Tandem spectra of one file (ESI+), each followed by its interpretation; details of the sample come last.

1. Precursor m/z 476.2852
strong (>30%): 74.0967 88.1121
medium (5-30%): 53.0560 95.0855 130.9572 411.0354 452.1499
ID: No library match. Tentative formulas, best first: C23H42NO9+ 0.53. By mass alone: 95.0855 C7H11+, 88.1121 C5H14N+, 74.0967 C4H12N+. The spectrum may be mixed. Retention 19.3 min. CE 30.

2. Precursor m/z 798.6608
strong (>30%): 533.4559 [C34H61O4+]
medium (5-30%): 102.1272 121.1008 [C9H13+] 147.1169 [C11H15+] 184.0748 [C12H10NO+] 207.9521 261.1401 285.3153 [C19H41O+] 306.0703 479.4133 480.8230 541.4289
ID: C50H88NO6+; most likely C50H84O6 as [M+NH4]+. No structure assigned. Class: Glycerolipids. This scan alone may not settle the call. Retention 19.3 min. CE 30.

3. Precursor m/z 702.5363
strong (>30%): 89.0597 [C4H9O2+] 133.0857 [C6H13O3+] 177.1119 [C8H17O4+]
medium (5-30%): 88.1120 100.0152 120.0043 270.0069 368.7111 438.0641 515.5058 625.0668
ID: Best ion formula, uncertain: C35H76NO12+. Class: Organooxygen compounds. Retention 19.3 min. CE 30.

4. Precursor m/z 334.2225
strong (>30%): 70.8828 97.0647 [C6H9O+] 101.0598 [C5H9O2+] 113.0597 [C6H9O2+]
ID: Ion formula C16H32NO6+; adduct and structure open. This scan alone may not settle the call. The spectrum may be mixed. Retention 19.3 min. CE 30.

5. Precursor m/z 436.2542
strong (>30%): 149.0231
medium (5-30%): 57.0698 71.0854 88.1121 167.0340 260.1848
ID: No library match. Formula: undetermined. By mass alone: 88.1121 C5H14N+, 71.0854 C5H11+, 57.0698 C4H9+. The spectrum may be mixed. Retention 19.3 min. CE 30.

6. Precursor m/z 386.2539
strong (>30%): 88.1120 [C5H14N+] 102.1277 [C6H16N+] 109.0648 [C7H9O+]
medium (5-30%): 59.9373 287.8521
ID: Best ion formula, uncertain: C20H36NO6+. This scan alone may not settle the call. The spectrum may be mixed. Retention 19.3 min. CE 30.

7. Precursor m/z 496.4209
strong (>30%): 89.0597 133.0859
medium (5-30%): 88.1118 107.0704 [C4H11O3+] 148.1926 283.1774 295.1456 345.9438 363.2339 443.9384
ID: Best ion formula, uncertain: C26H58NO7+. Retention 19.3 min. CE 30.

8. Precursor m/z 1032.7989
strong (>30%): 310.3108 [C20H40NO+] 430.2737 [C29H36NO2+] 625.5157 [C34H74O7P+]
medium (5-30%): 286.1604 339.2867 546.9688
ID: C61H111NO9P+; most likely C61H110NO9P as [M+H]+. No structure assigned. Class: Glycerophospholipids. This scan alone may not settle the call. Retention 19.3 min. CE 30.
Chance of each structure for C61H110NO9P [M+H]+: CCC=CCC=CCC=CCC=CCC=CCCCC(=O)OC(COC(=O)CCCCCCCCCCCCCCCCC)COP(=O)(O)OCCNC(=O)CCCCCCCCCCCCCCCCC (0.22); CCC=CCC=CCC=CCC=CCC=CCCCC(=O)OCC(COP(=O)(O)OCCNC(=O)CCCCCCCCCCCCCCCCC)OC(=O)CCCCCCCCCCCCCCCCC (0.19); other (0.59)

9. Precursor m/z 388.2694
strong (>30%): 88.1119 [C5H14N+]
medium (5-30%): 59.0602 74.0966 [C4H12N+] 102.1273 [C6H16N+] 137.9803 332.3469
ID: Best ion formula, uncertain: C20H38NO6+. This scan alone may not settle the call. Retention 19.3 min. CE 30.
Chance of each structure for C20H34O6 [M+NH4]+: TXB2, CCCCCC(O)C=CC1OC(O)CC(O)C1CC=CCCCC(=O)O (0.10); other (0.90)

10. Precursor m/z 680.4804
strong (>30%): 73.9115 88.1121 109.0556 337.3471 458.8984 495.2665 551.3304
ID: Ion formula C42H67NO4P+; adduct and structure open. Another ion of the same compound would help confirm this. Retention 19.3 min. CE 30.

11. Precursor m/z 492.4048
strong (>30%): 102.1275 [C6H16N+]
medium (5-30%): 59.0604 88.1121 [C5H14N+]
weak (<5%): 70.9476 132.9497
ID: Best ion formula, uncertain: C30H54NO4+. Retention 19.3 min. CE 30.

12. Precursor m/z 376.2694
strong (>30%): 59.0606 88.1121 [C5H14N+] 339.4116
medium (5-30%): 97.0644 [C6H9O+] 108.1147
ID: Best ion formula, uncertain: C19H38NO6+. This scan alone may not settle the call. The spectrum may be mixed. Retention 19.3 min. CE 30.

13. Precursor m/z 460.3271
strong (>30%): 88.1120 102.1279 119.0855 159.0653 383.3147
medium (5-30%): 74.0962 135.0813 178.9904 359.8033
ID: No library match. Formula: undetermined. By mass alone: 159.0653 C7H11O4+, 119.0855 C9H11+, 102.1279 C6H16N+, 88.1120 C5H14N+, 74.0962 C4H12N+. The spectrum may be mixed. Retention 19.3 min. CE 30.

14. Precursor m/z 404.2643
strong (>30%): 88.1121 [C5H14N+]
medium (5-30%): 99.0439 [C5H7O2+] 303.8962
ID: Best ion formula, uncertain: C20H38NO7+. This scan alone may not settle the call. Retention 19.3 min. CE 30.

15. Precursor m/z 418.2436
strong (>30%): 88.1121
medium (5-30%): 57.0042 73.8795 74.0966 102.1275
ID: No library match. Tentative formulas, best first: C20H36NO8+ 0.68. By mass alone: 102.1275 C6H16N+, 88.1121 C5H14N+, 74.0966 C4H12N+. The spectrum may be mixed. Retention 19.3 min. CE 30.

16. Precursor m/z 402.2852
strong (>30%): 88.1120 [C5H14N+] 102.1276 [C6H16N+]
medium (5-30%): 152.0880 265.7508
ID: Best ion formula, uncertain: C21H40NO6+. This scan alone may not settle the call. The spectrum may be mixed. Retention 19.3 min. CE 30.

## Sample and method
Sample origin: Caenorhabditis elegans
Mass spectrometer: Thermo Orbitrap ID-X Tribrid
Study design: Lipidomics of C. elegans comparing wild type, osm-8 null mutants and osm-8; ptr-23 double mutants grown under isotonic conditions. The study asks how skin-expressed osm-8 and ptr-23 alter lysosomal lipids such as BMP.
Medium: NGM plates with OP50, 51 mM NaCl
Method: positive mode lipidomics, C18
Time: day 1 adult
Material: whole worms (day 1 adults)
Genotype: osm-8(dr170) mutant
Dataset: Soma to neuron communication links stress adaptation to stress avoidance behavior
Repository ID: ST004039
